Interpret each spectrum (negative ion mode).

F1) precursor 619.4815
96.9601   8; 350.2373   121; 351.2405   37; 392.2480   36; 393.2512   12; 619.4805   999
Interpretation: C34H68NO6S-; most likely C34H69NO6S as [M-H]-. No structure assigned. Class: Fatty Acyls. What was isolated is the M+1 isotope of that ion. (p = 0.88). Observed at 7.1 min. Energy setting: 30.

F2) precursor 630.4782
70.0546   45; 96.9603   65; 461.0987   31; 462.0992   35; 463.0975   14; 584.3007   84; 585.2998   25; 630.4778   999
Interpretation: Tentative composition C35H68NO6S-. Observed at 7.1 min. Energy setting: 30.

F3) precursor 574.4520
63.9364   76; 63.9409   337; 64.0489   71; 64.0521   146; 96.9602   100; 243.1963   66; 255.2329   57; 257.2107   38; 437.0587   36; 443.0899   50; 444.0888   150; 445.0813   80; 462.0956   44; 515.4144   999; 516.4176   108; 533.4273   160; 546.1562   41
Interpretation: Tentative composition C32H64NO5S-. Class: Fatty Acyls. (p = 0.54). Observed at 7.1 min. Energy setting: 30.
Peaks: 533.4273 C30H61O5S- (C2H3N lost) | 515.4144 C30H59O4S- (C2H5NO lost) | 255.2329 C16H31O2- | 243.1963 C14H27O3- | 96.9602 HO4S-

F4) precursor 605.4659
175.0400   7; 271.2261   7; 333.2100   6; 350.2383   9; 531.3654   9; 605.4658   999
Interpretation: C33H66NO6S-; most likely C33H67NO6S as [M-H]-. No structure assigned. What was isolated is the M+1 isotope of that ion. (p = 0.75). Observed at 7.1 min. Energy setting: 30.

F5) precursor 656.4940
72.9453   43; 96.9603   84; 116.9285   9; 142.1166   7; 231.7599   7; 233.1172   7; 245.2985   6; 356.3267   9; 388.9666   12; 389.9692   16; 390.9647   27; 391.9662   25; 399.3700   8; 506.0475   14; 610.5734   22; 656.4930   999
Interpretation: C37H70NO6S-; most likely C37H71NO6S as [M-H]-. No structure assigned. Observed at 7.1 min. Energy setting: 30.

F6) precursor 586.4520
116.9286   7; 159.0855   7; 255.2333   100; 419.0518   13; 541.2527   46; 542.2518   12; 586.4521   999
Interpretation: C33H64NO5S-; most likely C33H65NO5S as [M-H]-. No structure assigned. Class: Fatty Acyls. This scan alone may not settle the call. (p = 0.70). Observed at 7.1 min. Energy setting: 30.
Possible structures for C33H65NO5S [M-H]- (probability): CCCCCCCCCCCCC=CC(O)C(CS(=O)(=O)O)NC(=O)CCCCCCCCCCCCCCC, p=4% | CCCCCCCCCCCCCC=CC(O)C(CS(=O)(=O)O)NC(=O)CCCCCCCCCCCCCC, p=4% | CCCCCCCCCC=CC(O)C(CS(=O)(=O)O)NC(=O)CCCCCCCCCCCCCCCCCC, p=3% | other, p=89%
Peaks: 586.4521 C33H64NO5S- precursor | 255.2333 C16H31O2- | 159.0855 C8H15OS-

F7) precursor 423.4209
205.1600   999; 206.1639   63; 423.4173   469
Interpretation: Tentative composition C28H55O2-. This scan alone may not settle the call. The spectrum may be mixed. Observed at 7.1 min. Energy setting: 30.

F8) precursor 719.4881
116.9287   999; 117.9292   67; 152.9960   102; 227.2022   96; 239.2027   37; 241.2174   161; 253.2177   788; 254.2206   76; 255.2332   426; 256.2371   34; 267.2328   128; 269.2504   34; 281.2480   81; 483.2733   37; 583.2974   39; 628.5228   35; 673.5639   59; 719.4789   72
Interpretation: Ion formula C38H72O10P-; adduct and structure open. Class: Glycerophospholipids. (p = 1.00) The spectrum may be mixed. Observed at 7.1 min. Energy setting: 30.
Peaks: 281.2480 C18H33O2- | 267.2328 C17H31O2- | 255.2332 C16H31O2- | 253.2177 C16H29O2- | 241.2174 C15H29O2- | 227.2022 C14H27O2- | 152.9960 C3H6O5P-

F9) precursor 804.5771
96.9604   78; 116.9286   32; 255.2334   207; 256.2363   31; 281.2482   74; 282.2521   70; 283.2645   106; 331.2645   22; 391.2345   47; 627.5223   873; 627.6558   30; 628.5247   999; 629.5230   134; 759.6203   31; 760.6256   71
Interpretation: Tentative composition C43H83NO10P-. (p = 0.64). Observed at 7.2 min. Energy setting: 30.
Peaks: 627.5223 C37H71O7- (C6H12NO3P lost) | 283.2645 C18H35O2- | 281.2482 C18H33O2- | 255.2334 C16H31O2-

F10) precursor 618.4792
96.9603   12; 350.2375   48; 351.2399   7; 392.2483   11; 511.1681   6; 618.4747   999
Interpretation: Formula candidates: C34H68NO6S- (73% of fragment height). Observed at 7.2 min. Energy setting: 30.

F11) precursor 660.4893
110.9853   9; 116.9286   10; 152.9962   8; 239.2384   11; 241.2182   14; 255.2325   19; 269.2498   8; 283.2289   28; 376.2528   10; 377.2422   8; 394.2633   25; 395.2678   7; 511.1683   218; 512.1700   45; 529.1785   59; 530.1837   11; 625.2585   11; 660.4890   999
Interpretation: Tentative composition C36H70NO7S-. This ion alone may not settle the call. Observed at 7.2 min. Energy setting: 30.

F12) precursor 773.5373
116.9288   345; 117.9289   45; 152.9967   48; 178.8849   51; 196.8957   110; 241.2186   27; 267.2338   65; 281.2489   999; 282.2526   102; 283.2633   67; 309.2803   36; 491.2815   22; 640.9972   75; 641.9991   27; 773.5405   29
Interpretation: Tentative composition C42H78O10P-. Class: Glycerophospholipids. This ion alone may not settle the call. (p = 0.88) The spectrum may be mixed. Observed at 7.2 min. Energy setting: 30.
Peaks: 773.5405 C42H78O10P- precursor | 281.2489 C18H33O2- | 267.2338 C17H31O2- | 152.9967 C3H6O5P-

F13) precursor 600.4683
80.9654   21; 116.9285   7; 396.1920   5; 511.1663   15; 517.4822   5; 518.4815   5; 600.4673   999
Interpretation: C34H66NO5S-; most likely C34H67NO5S as [M-H]-. No structure assigned. Observed at 7.2 min. Energy setting: 30.

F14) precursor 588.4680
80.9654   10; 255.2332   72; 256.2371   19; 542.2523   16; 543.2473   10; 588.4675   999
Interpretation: Tentative composition C33H66NO5S-. (p = 0.58). Observed at 7.2 min. Energy setting: 30.
Peaks: 588.4675 C33H66NO5S- precursor | 255.2332 C16H31O2- | 80.9654 HO3S-

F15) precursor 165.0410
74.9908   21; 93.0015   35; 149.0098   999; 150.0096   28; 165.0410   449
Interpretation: Formula candidates: C6H13OS2- (78% of fragment height). Observed at 7.2 min. Energy setting: 30.

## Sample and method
MS platform: Thermo Orbitrap Exploris 120
This injection: group: psychrophile; treatment: psychrophilic isolate inoculated, 6.5 C for 10 days; method: negative ion mode; material: sterilized milk culture; strain: isolate D73; chromatography: Reversed phase; ACQUITY UPLC HSS T3 (150 x 2.1mm,1.8um)
Study: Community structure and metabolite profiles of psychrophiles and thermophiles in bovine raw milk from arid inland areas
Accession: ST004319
